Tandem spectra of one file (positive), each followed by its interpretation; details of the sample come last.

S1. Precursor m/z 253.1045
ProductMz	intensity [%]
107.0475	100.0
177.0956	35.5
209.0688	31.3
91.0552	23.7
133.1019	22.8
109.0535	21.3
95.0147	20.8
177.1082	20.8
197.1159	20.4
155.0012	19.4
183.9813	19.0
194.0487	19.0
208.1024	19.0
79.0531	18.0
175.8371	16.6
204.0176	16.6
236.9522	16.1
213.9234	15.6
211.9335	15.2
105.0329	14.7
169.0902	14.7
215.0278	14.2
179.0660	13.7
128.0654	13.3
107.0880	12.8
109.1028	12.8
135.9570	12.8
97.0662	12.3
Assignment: Mass differences fit C6H10O4 to 107.0475. RT = 371 s

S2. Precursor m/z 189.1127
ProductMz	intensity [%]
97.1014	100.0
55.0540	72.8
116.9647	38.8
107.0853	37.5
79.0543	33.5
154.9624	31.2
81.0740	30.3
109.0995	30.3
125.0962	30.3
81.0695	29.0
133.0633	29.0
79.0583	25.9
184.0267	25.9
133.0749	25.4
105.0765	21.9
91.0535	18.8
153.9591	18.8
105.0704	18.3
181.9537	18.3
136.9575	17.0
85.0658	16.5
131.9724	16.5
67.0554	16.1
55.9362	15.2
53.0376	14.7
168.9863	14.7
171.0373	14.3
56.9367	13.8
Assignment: C9H17O4+; most likely C9H16O4 as [M+H]+. No structure assigned. Much of the strong signal is not assigned to this ion. RT = 394 s

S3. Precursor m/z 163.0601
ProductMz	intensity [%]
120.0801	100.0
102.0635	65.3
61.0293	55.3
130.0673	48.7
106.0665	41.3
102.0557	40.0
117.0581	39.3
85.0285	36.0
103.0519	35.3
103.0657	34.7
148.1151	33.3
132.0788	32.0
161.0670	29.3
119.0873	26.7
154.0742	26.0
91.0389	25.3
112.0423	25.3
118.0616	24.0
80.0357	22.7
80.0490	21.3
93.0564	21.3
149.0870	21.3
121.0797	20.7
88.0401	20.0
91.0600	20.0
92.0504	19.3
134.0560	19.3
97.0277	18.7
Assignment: By mass alone: 102.0557 C4H8NO2+, 91.0389 C3H7O3+, 88.0401 C3H6NO2+, 85.0285 C4H5O2+, 80.0490 C5H6N+. RT = 48 s

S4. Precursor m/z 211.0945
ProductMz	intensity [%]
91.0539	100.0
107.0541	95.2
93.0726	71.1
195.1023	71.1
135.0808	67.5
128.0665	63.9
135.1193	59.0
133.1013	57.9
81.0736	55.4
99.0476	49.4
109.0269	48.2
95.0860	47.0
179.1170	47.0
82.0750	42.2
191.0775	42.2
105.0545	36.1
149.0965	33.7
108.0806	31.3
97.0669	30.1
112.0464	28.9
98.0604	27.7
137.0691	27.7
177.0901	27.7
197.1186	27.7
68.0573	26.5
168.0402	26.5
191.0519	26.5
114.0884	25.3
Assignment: Tentative composition C9H16NaO4+. This ion alone may not settle the call. Much of the strong signal is not assigned to this ion. RT = 393 s

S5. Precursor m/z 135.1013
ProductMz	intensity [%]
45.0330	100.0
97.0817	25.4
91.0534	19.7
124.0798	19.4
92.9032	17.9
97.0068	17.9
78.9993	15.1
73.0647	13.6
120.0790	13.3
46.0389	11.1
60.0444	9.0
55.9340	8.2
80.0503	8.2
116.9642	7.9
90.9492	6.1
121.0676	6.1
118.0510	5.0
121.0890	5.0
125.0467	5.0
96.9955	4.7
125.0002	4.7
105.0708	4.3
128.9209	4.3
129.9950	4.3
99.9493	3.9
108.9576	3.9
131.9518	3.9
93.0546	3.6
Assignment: By mass alone: 73.0647 C4H9O+, 60.0444 C2H6NO+, 45.0330 C2H5O+. RT = 85 s

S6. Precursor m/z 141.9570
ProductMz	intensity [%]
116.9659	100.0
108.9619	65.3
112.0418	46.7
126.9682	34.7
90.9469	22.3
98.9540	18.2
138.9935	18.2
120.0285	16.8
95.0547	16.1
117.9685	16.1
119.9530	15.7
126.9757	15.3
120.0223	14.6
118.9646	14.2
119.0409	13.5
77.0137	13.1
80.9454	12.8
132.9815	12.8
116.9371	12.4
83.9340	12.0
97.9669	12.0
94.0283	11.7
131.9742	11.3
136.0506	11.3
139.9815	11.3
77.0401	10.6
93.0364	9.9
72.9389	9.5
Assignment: Likely inorganic or metal-containing ion. (p = 0.65). RT = 95 s

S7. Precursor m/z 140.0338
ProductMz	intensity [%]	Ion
112.0400	100.0	C5H6NO2+ (loss of CO)
116.9655	44.8
94.0290	19.9	C5H4NO+ (loss of CH2O2)
140.0342	15.8	precursor
80.9457	14.0
108.9618	10.9
136.9862	10.5
118.9677	7.8
72.9389	6.4
131.9747	5.5
76.0177	5.3
115.9688	5.1
110.0608	4.4
134.9771	4.1
136.9526	4.0
114.9684	3.8
108.9800	3.6
123.0656	3.6
138.0549	3.6
113.0428	3.3
124.9548	3.1
137.9568	3.1
80.0492	3.0
53.0039	2.8
90.9501	2.7
104.9562	2.7
55.9343	2.6
95.0401	2.3
Assignment: Tentative composition C6H6NO3+. (p = 0.61). RT = 67 s

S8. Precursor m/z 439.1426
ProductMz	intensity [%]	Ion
439.1427	100.0	precursor
277.0896	34.3	C9H18NaO8+
278.0962	3.7
184.0954	1.5
347.1010	0.7
Assignment: C15H28NaO13+; most likely C15H28O13 as [M+Na]+. No structure assigned. Class: Glycerolipids. (p = 0.86). RT = 44 s

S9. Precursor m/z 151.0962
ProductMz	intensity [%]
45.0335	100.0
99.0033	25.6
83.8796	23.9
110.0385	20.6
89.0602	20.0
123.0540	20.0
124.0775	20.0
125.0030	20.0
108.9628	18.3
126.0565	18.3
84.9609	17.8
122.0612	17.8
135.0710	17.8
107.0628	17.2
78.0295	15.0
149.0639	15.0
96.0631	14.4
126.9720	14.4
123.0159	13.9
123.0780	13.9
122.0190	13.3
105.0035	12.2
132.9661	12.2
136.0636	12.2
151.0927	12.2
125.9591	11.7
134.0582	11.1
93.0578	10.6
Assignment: Tentative composition C6H15O4+. Much of the strong signal is not assigned to this ion. RT = 56 s

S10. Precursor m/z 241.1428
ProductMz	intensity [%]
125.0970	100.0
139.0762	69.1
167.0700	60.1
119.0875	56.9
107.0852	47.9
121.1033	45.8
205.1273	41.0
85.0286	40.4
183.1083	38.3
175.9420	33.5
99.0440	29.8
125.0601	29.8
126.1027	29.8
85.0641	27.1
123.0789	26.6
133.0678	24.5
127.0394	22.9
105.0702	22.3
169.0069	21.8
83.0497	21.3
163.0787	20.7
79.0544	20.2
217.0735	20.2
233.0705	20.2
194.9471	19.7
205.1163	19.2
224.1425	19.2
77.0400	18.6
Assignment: By mass alone: 127.0394 C6H7O3+, 125.0601 C7H9O2+, 107.0852 C8H11+, 105.0702 C8H9+, 99.0440 C5H7O2+, 85.0286 C4H5O2+, 83.0497 C5H7O+, 79.0544 C6H7+. RT = 374 s

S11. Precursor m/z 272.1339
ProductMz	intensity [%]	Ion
91.0389	100.0	C3H7O3+
85.0283	75.3	C4H5O2+
93.0545	57.9	C3H9O3+
145.0494	48.2	C6H9O4+
163.0605	46.9	C6H11O5+
97.0283	33.5	C5H5O2+
127.0382	28.6	C6H7O3+
61.0285	15.8	C2H5O2+
57.0333	14.0	C3H5O+
75.0434	8.6	C3H7O2+
115.0380	8.5
45.0333	7.6	C2H5O+
73.0285	6.9	C3H5O2+
146.0533	5.1
87.0439	3.5
92.0422	3.0
109.0280	3.0
99.0431	2.7
102.0555	2.7
86.0321	2.6
128.0406	2.5
94.0605	2.2
100.9951	2.2
Assignment: [M+NH4]+ of C9H18O8; a weak lead is 2-(alpha-galactosyl)glycerol, OCC(CO)OC1OC(CO)C(O)C(O)C1O or something close to it. (p = 0.60). RT = 47 s.
Chance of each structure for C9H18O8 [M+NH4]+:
  2-(alpha-galactosyl)glycerol, OCC(CO)OC1OC(CO)C(O)C(O)C1O: 0.60
  OCC(O)COC1OC(CO)C(O)C(O)C1O: 0.19
  none of these: 0.21

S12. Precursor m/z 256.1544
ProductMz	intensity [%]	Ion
197.1182	100.0	C11H17O3+ (loss of C2H5NO)
179.1070	43.4	C11H15O2+ (loss of C2H7NO2)
133.1021	27.3	C10H13+
107.0857	22.8	C8H11+
135.1182	22.8
105.0701	16.2	C8H9+
161.0960	15.6	C11H13O+ (loss of C2H9NO3)
198.1204	8.4
134.1104	6.3
93.0703	6.2	C7H9+
91.0545	6.1	C7H7+
119.0885	5.5
60.0453	4.8
229.0432	4.5
95.0485	4.3	C6H7O+
108.0895	4.1
119.0496	3.8
179.0388	3.7
136.1193	3.7
109.0686	3.1
180.1135	2.6
135.0814	2.5
131.0837	2.4
137.0594	2.2
55.0537	2.2
139.0424	2.2
207.0753	2.2
109.1016	2.1
Assignment: C13H22NO4+; most likely C13H18O4 as [M+NH4]+. No structure assigned. (p = 0.73). RT = 365 s

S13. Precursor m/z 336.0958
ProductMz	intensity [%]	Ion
93.0544	100.0	C3H9O3+
98.9834	64.3
109.0288	58.9	C6H5O2+
191.0009	55.8	C6H7O5S+
127.0396	36.8	C6H7O3+
110.0352	26.3
209.0109	24.6	C6H9O6S+
209.0209	23.4
57.0340	22.6	C3H5O+
85.0281	21.0	C4H5O2+
45.0339	17.7	C2H5O+
81.0327	17.0	C5H5O+
99.0442	14.1	C5H7O2+
244.0496	14.0	C6H14NO7S+ (loss of C3H8O3)
265.0359	13.8
94.0580	13.4
192.0056	10.3
227.0205	10.0
173.0192	9.8
116.9947	9.4
160.0685	7.2
261.0569	7.1
319.0742	7.1
193.0830	6.3
163.0590	6.0
283.0400	6.0
116.0734	5.8
201.0524	5.8
Assignment: [M+NH4]+ of C9H18O10S; a weak lead is O=S(=O)(O)CC1OC(OCC(O)CO)C(O)C(O)C1O or something close to it. (p = 0.51). RT = 51 s.
Chance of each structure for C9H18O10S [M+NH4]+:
  O=S(=O)(O)CC1OC(OCC(O)CO)C(O)C(O)C1O: 0.44
  O=S(=O)(O)CC1OC(OC(CO)CO)C(O)C(O)C1O: 0.09
  none of these: 0.47

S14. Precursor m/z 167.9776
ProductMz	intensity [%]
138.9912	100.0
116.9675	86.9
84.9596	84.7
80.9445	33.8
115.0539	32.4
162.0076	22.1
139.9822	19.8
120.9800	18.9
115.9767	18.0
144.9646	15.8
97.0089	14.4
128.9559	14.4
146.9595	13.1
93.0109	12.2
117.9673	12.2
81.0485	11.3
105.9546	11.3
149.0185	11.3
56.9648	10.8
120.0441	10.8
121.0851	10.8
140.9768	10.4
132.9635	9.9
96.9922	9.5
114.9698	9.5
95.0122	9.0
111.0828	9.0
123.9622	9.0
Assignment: Mass differences fit CO to 139.9822. RT = 191 s

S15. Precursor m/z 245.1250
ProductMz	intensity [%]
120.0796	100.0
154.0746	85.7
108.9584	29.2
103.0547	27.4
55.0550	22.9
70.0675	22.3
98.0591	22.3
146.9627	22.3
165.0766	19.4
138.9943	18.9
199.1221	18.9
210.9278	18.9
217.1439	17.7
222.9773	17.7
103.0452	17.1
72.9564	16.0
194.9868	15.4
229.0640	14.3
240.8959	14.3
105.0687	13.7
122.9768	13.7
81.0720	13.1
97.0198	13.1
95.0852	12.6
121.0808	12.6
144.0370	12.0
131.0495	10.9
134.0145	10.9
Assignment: By mass alone: 103.0547 C8H7+, 95.0852 C7H11+. RT = 229 s

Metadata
Sample origin: Dictyotales
Instrument: UHPLC-ESI-MS qTof
Preparation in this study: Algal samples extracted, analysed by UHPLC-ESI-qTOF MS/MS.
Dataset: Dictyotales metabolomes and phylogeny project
